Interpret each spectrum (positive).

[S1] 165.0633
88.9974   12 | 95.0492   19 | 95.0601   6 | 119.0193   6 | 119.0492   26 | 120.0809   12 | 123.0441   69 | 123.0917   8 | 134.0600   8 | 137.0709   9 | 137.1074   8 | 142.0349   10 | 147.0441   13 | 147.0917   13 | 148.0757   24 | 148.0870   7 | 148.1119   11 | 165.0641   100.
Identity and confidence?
Composition C6H10N2NaO2+; not identified further. This ion alone may not settle the call. Retention 19 s.

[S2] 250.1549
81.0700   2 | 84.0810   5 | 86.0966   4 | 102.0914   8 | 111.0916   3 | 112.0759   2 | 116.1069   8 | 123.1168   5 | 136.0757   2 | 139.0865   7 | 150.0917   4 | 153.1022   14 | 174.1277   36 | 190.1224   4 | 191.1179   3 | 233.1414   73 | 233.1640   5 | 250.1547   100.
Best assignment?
Composition C13H20N3O2+; not identified further. A better scan would help confirm this. Retention 121 s.

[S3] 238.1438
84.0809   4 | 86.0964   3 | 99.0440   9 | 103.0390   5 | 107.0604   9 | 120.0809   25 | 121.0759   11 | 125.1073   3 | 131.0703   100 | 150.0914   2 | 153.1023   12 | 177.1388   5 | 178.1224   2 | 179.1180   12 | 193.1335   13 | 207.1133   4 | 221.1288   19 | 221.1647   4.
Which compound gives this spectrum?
Likely formula C13H19NO3 ([M+H]+, ion C13H20NO3+). A better scan would help confirm this. Retention 130 s.
Peaks:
m/z 99.0440 C5H7O2+
m/z 103.0390 C4H7O3+
m/z 120.0809 C8H10N+
m/z 131.0703 C6H11O3+

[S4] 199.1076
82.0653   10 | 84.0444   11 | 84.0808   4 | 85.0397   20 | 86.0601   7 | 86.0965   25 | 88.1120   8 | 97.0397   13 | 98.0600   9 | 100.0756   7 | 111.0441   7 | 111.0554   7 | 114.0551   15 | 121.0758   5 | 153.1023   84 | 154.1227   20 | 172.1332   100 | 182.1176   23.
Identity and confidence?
Composition C9H15N2O3+; not identified further. Likely class: Carboxylic acids and derivatives. Retention 133 s.
Peaks:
m/z 82.0653 C5H8N+
m/z 84.0444 C4H6NO+
m/z 84.0808 C5H10N+
m/z 85.0397 C3H5N2O+
m/z 86.0601 C4H8NO+
m/z 86.0965 C5H12N+
m/z 97.0397 C4H5N2O+
m/z 98.0600 C5H8NO+
m/z 100.0756 C5H10NO+ (loss of C4H5NO2)
m/z 111.0441 C6H7O2+ (loss of C3H8N2O)
m/z 111.0554 C5H7N2O+ (loss of C4H8O2)
m/z 114.0551 C5H8NO2+ (loss of C4H7NO)
m/z 121.0758 C7H9N2+ (loss of C2H6O3)
m/z 153.1023 C8H13N2O+ (loss of CH2O2)

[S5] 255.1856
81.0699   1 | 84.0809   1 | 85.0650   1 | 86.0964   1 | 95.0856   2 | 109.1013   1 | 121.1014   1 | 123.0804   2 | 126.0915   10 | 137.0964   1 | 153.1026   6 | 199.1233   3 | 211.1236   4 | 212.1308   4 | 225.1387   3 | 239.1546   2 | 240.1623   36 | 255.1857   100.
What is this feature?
Tentatively 4,4'-Methylenebis(N,N-dimethylaniline), CN(C)c1ccc(Cc2ccc(N(C)C)cc2)cc1 (C17H22N2, [M+H]+). Retention 202 s.
Peaks:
m/z 95.0856 C7H11+
m/z 199.1233 C13H15N2+ (loss of C4H8)
m/z 211.1236 C14H15N2+ (loss of C3H8)
m/z 225.1387 C15H17N2+ (loss of C2H6)
m/z 239.1546 C16H19N2+ (loss of CH4)
m/z 240.1623 C16H20N2+•
m/z 255.1857 precursor
Possible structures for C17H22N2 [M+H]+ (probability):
4,4'-Methylenebis(N,N-dimethylaniline), CN(C)c1ccc(Cc2ccc(N(C)C)cc2)cc1 (58%)
none of these (42%)

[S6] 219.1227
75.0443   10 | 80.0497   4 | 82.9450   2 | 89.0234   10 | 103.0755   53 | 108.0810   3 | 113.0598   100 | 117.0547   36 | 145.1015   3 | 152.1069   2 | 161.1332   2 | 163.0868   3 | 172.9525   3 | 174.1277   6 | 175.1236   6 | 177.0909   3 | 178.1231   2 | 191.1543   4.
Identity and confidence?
Ion formula probably C10H19O5+. Retention 207 s.
Peaks:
m/z 75.0443 C3H7O2+
m/z 89.0234 C3H5O3+
m/z 103.0755 C5H11O2+
m/z 113.0598 C6H9O2+
m/z 117.0547 C5H9O3+

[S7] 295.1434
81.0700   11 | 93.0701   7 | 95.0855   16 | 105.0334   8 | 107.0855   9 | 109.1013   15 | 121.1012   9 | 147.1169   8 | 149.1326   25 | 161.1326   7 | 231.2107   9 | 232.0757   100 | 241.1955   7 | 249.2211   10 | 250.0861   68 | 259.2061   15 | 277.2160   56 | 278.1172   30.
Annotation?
Tentatively Ethyl 2-cyano-3,3-diphenylacrylate, CCOC(=O)C(C#N)=C(c1ccccc1)c1ccccc1 (C18H15NO2, [M+NH4]+). Retention 295 s.
Peaks:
m/z 81.0700 C6H9+
m/z 93.0701 C7H9+
m/z 95.0855 C7H11+
m/z 105.0334 C7H5O+
m/z 107.0855 C8H11+
m/z 109.1013 C8H13+
m/z 121.1012 C9H13+
m/z 147.1169 C11H15+
m/z 232.0757 C16H10NO+ (loss of C2H9NO)
m/z 250.0861 C16H12NO2+ (loss of C2H7N)
m/z 278.1172 C18H16NO2+ (loss of NH3)
Possible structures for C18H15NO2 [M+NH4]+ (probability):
Ethyl 2-cyano-3,3-diphenylacrylate, CCOC(=O)C(C#N)=C(c1ccccc1)c1ccccc1 (65%)
none of these (35%)

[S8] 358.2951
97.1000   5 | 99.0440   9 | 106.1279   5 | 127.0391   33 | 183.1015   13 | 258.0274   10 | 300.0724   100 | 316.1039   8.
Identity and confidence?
Composition C20H40NO4+; not identified further. A better scan would help confirm this. Retention 393 s.

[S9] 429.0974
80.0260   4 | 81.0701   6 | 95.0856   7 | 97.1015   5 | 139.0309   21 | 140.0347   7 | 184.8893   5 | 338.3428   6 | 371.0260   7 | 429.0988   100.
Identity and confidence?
Low-mass fragments fit 97.1015 C7H13+, 95.0856 C7H11+, 81.0701 C6H9+. Retention 422 s.

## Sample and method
Organism: Homo sapiens
MS platform: Q Exactive
Study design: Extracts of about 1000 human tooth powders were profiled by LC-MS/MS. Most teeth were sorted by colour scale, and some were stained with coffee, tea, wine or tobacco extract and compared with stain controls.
Extract: methanol-water (1:1)
Clinical group: no disease reported
Material: tooth powder
Method: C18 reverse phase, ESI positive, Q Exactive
Project: phase2 1000 teeth
Accession: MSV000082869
